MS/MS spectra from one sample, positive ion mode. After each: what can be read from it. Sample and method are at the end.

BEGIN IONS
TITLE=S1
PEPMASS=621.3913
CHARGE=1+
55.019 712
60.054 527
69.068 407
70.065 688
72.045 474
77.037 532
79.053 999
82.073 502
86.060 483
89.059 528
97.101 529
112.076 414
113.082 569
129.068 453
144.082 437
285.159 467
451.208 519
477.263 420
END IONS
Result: By mass alone: 97.101 C7H13+, 89.059 C4H9O2+, 86.060 C4H8NO+, 79.053 C6H7+, 70.065 C4H8N+. Commonly read as 89.059 (polyethylene glycol unit), 70.065 (proline immonium), though other structures fit. Observed at 6.5 min.

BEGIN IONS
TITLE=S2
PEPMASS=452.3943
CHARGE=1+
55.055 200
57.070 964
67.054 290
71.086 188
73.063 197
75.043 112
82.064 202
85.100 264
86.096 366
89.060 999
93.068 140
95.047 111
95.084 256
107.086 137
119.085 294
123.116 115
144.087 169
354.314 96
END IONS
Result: Ion formula probably C24H54NO6+. Observed at 6.5 min.
Annotated peaks: 57.070 C4H9+; 67.054 C5H7+; 71.086 C5H11+; 75.043 C3H7O2+; 85.100 C6H13+; 119.085 C9H11+; 123.116 C9H15+

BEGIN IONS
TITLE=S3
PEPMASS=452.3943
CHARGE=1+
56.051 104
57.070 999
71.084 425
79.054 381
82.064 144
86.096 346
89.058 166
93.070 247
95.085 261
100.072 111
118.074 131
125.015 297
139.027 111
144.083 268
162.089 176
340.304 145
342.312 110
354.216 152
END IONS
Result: Composition C24H54NO6+; not identified further. Class: Organooxygen compounds. A better scan would help confirm this. Observed at 6.5 min.
Annotated peaks: 57.070 C4H9+; 79.054 C6H7+; 93.070 C7H9+; 95.085 C7H11+

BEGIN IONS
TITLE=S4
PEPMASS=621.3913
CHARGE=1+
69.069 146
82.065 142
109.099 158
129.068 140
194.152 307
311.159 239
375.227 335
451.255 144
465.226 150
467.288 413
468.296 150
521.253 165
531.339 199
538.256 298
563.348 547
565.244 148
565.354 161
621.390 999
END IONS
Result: Ion formula probably C40H54NaO4+. Another ion of the same compound would help confirm this. Observed at 6.5 min.

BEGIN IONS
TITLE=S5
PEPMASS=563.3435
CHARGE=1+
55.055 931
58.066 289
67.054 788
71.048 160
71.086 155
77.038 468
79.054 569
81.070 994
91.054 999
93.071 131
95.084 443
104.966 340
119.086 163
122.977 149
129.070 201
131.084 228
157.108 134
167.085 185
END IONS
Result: By mass alone: 129.070 C10H9+, 119.086 C9H11+, 95.084 C7H11+, 91.054 C7H7+, 81.070 C6H9+, 79.054 C6H7+, 77.038 C6H5+, 71.086 C5H11+, 67.054 C5H7+, 55.055 C4H7+. Commonly read as 91.054 (benzyl or tropylium), though other structures fit. Observed at 6.6 min.

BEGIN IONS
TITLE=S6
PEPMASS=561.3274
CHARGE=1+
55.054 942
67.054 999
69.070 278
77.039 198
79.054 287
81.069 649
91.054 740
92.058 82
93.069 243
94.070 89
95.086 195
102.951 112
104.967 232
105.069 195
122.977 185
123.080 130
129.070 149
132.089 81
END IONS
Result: By mass alone: 129.070 C10H9+, 123.080 C8H11O+, 105.069 C8H9+, 95.086 C7H11+, 93.069 C7H9+, 91.054 C7H7+, 81.069 C6H9+, 79.054 C6H7+, 77.039 C6H5+, 69.070 C5H9+, 67.054 C5H7+, 55.054 C4H7+. Commonly read as 91.054 (benzyl or tropylium), though other structures fit. Observed at 6.6 min.

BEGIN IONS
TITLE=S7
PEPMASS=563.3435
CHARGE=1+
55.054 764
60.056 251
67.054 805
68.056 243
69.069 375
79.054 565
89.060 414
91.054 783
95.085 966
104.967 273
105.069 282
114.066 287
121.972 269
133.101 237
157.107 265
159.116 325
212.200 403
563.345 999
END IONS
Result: By mass alone: 159.116 C12H15+, 157.107 C6H13N4O+, 133.101 C10H13+, 114.066 C4H8N3O+, 105.069 C8H9+, 95.085 C7H11+, 91.054 C7H7+, 89.060 C4H9O2+, 79.054 C6H7+, 69.069 C5H9+, 67.054 C5H7+, 55.054 C4H7+. Commonly read as 91.054 (benzyl or tropylium), 89.060 (polyethylene glycol unit), though other structures fit. Formula candidates: C29H47N4O7+, score 0.11. Observed at 6.6 min.

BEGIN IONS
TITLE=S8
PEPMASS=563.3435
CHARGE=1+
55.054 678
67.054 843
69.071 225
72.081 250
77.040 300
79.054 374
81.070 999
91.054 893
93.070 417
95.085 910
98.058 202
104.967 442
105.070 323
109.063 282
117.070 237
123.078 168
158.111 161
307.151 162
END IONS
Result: By mass alone: 117.070 C9H9+, 105.070 C8H9+, 95.085 C7H11+, 93.070 C7H9+, 91.054 C7H7+, 81.070 C6H9+, 79.054 C6H7+, 72.081 C4H10N+, 67.054 C5H7+, 55.054 C4H7+. Commonly read as 91.054 (benzyl or tropylium), though other structures fit. Observed at 6.6 min.

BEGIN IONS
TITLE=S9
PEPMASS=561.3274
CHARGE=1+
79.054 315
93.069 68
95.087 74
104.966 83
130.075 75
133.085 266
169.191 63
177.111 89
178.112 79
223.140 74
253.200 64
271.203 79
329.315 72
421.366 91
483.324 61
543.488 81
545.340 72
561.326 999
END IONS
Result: Ion formula probably C28H49O11+. This spectrum alone may not be enough to confirm it. Observed at 6.6 min.

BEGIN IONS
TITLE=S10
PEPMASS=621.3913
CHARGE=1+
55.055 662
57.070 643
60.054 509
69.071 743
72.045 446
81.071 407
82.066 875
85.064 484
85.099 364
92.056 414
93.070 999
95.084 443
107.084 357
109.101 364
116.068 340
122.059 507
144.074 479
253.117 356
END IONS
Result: By mass alone: 109.101 C8H13+, 93.070 C7H9+, 72.045 C3H6NO+, 57.070 C4H9+, 55.055 C4H7+. Observed at 6.6 min.

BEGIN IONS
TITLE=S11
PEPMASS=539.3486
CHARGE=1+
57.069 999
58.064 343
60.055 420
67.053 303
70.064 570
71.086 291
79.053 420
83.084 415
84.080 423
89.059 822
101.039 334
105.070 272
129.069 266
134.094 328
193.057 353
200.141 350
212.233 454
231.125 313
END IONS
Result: By mass alone: 129.069 C10H9+, 105.070 C8H9+, 101.039 C8H5+, 89.059 C4H9O2+, 84.080 C5H10N+, 79.053 C6H7+, 70.064 C4H8N+, 67.053 C5H7+, 58.064 C3H8N+, 57.069 C4H9+. Commonly read as 89.059 (polyethylene glycol unit), 84.080 (lysine or pipecolate immonium), 70.064 (proline immonium), though other structures fit. Observed at 6.6 min.

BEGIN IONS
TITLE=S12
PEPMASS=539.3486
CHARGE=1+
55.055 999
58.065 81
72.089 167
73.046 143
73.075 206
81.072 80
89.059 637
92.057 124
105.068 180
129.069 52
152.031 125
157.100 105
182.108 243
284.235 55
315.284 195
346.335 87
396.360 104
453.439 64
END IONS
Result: By mass alone: 157.100 C12H13+, 129.069 C10H9+, 89.059 C4H9O2+, 73.075 C3H9N2+, 58.065 C3H8N+. Commonly read as 89.059 (polyethylene glycol unit), though other structures fit. Observed at 6.6 min.

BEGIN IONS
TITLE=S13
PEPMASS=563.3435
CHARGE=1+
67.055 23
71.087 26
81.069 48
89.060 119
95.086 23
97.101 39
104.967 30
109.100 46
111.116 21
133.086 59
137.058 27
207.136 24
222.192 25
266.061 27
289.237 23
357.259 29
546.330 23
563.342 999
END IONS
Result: By mass alone: 133.086 C6H13O3+, 111.116 C8H15+, 109.100 C8H13+, 97.101 C7H13+, 89.060 C4H9O2+, 81.069 C6H9+, 67.055 C5H7+. Commonly read as 133.086 (polyethylene glycol unit), 89.060 (polyethylene glycol unit), though other structures fit. Observed at 6.6 min.

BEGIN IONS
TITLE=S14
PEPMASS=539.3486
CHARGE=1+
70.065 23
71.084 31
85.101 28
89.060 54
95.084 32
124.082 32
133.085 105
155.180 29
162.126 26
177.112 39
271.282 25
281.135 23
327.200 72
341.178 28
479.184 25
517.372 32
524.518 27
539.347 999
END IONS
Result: By mass alone: 155.180 C11H23+, 89.060 C4H9O2+, 85.101 C6H13+, 70.065 C4H8N+. Commonly read as 89.060 (polyethylene glycol unit), 70.065 (proline immonium), though other structures fit. Observed at 6.6 min.

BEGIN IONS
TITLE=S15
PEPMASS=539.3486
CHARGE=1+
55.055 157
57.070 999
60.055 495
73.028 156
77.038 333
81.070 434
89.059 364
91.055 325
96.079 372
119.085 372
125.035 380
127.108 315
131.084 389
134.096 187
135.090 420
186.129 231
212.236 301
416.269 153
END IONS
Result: By mass alone: 134.096 C9H12N+, 131.084 C10H11+, 119.085 C9H11+, 91.055 C7H7+, 89.059 C4H9O2+, 81.070 C6H9+, 77.038 C6H5+, 73.028 C3H5O2+, 57.070 C4H9+, 55.055 C4H7+. Commonly read as 91.055 (benzyl or tropylium), 89.059 (polyethylene glycol unit), though other structures fit. Observed at 6.6 min.

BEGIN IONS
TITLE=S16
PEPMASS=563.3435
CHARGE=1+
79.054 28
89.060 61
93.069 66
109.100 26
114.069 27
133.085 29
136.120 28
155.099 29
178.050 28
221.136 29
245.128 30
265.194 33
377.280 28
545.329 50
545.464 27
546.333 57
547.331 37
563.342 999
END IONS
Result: Losses from the precursor: H2O to 545.329. By mass alone: 93.069 C7H9+, 89.060 C4H9O2+, 79.054 C6H7+. Commonly read as 89.060 (polyethylene glycol unit), though other structures fit. Observed at 6.6 min.

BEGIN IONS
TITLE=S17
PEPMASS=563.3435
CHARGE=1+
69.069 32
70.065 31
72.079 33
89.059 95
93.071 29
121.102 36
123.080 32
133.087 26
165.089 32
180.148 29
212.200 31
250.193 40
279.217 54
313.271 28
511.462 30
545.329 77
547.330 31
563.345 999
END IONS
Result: Losses from the precursor: H2O to 545.329. By mass alone: 121.102 C9H13+, 89.059 C4H9O2+, 70.065 C4H8N+. Commonly read as 89.059 (polyethylene glycol unit), 70.065 (proline immonium), though other structures fit. Observed at 6.7 min.

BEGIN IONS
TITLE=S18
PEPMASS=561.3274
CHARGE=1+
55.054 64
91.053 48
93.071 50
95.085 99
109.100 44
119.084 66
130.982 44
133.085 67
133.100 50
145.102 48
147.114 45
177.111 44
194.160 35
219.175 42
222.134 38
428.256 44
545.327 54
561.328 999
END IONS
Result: Ion formula probably C28H49O11+. This spectrum alone may not be enough to confirm it. Observed at 6.7 min.

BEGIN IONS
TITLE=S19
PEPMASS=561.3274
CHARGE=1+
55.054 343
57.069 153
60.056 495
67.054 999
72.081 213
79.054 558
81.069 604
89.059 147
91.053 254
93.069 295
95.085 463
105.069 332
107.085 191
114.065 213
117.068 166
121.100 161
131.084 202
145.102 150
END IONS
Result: By mass alone: 131.084 C10H11+, 121.100 C9H13+, 114.065 C4H8N3O+, 107.085 C8H11+, 105.069 C8H9+, 95.085 C7H11+, 93.069 C7H9+, 91.053 C7H7+, 89.059 C4H9O2+, 81.069 C6H9+, 79.054 C6H7+, 72.081 C4H10N+, 67.054 C5H7+, 57.069 C4H9+, 55.054 C4H7+. Commonly read as 91.053 (benzyl or tropylium), though other structures fit. Observed at 6.7 min.

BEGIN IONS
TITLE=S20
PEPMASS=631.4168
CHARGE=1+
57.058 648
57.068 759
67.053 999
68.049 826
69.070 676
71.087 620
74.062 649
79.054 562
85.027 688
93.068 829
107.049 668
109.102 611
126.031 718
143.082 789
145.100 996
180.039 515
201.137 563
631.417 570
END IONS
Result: By mass alone: 145.100 C11H13+, 107.049 C7H7O+, 85.027 C4H5O2+, 79.054 C6H7+, 69.070 C5H9+, 68.049 C4H6N+. Observed at 6.7 min.

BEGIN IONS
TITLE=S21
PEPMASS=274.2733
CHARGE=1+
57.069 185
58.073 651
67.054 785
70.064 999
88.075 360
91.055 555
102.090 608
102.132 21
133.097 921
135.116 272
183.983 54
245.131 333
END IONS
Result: Likely formula C16H35NO2 ([M+H]+, ion C16H36NO2+). Observed at 6.7 min.

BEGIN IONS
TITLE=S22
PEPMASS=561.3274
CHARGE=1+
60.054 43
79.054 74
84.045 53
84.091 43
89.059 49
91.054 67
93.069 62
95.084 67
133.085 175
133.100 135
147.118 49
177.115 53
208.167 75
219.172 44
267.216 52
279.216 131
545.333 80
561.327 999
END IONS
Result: Ion formula probably C28H49O11+. This spectrum alone may not be enough to confirm it. Observed at 6.7 min.

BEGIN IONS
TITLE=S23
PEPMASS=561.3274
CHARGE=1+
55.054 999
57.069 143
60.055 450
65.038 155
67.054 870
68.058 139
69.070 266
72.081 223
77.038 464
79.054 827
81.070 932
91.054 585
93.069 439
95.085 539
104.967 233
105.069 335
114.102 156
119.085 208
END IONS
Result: By mass alone: 119.085 C9H11+, 105.069 C8H9+, 95.085 C7H11+, 93.069 C7H9+, 91.054 C7H7+, 81.070 C6H9+, 79.054 C6H7+, 77.038 C6H5+, 72.081 C4H10N+, 69.070 C5H9+, 67.054 C5H7+, 65.038 C5H5+, 57.069 C4H9+, 55.054 C4H7+. Commonly read as 91.054 (benzyl or tropylium), though other structures fit. Formula candidates: C29H45N4O7+, score 0.11. Observed at 6.7 min.

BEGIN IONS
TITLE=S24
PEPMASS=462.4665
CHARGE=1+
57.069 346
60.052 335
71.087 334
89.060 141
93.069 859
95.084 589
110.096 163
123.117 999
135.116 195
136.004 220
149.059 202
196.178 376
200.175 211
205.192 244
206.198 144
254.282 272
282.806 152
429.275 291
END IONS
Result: Ion formula probably C31H60NO+. A better scan would help confirm this. Some main peaks are unassigned, so the spectrum may be mixed. Observed at 6.7 min.

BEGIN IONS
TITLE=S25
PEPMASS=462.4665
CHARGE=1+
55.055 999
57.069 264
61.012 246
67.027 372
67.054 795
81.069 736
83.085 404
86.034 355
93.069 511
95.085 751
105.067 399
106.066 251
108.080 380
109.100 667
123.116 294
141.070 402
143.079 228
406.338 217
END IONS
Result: Likely formula C31H59NO ([M+H]+, ion C31H60NO+). A better scan would help confirm this. Observed at 6.7 min.
Annotated peaks: 55.055 C4H7+; 57.069 C4H9+; 67.054 C5H7+; 81.069 C6H9+; 83.085 C6H11+; 93.069 C7H9+; 95.085 C7H11+; 108.080 C7H10N+; 109.100 C8H13+; 123.116 C9H15+
Possible structures for C31H59NO [M+H]+ (probability): 1-[2-(methylamino)-2-adamantyl]icosan-2-ol, CCCCCCCCCCCCCCCCCCC(O)CC1(NC)C2CC3CC(C2)CC1C3 0.24; C=CCC=CCCCCCCCCC(CCCCCCCCC=CCC)OCCCN(C)C 0.04; not listed 0.72

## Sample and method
Organism: Tunicata
Acquired on: 6545 Q-TOF LC/MS
Preparation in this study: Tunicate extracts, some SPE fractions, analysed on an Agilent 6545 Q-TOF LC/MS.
Method: Agilent 6545 Q-TOF LC/MS
Material: tunicate
Title: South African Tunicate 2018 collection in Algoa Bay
